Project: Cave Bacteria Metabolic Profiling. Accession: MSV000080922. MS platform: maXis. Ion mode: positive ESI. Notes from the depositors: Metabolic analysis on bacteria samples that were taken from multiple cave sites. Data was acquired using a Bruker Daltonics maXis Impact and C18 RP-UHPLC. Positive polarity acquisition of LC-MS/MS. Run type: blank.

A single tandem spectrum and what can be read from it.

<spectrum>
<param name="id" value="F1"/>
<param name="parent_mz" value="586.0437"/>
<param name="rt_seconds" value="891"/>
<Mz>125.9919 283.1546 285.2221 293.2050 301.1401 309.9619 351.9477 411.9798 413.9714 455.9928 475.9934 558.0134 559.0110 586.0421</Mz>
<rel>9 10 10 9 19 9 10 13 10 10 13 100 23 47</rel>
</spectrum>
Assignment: Neutral losses: C2H4 to 558.0134.
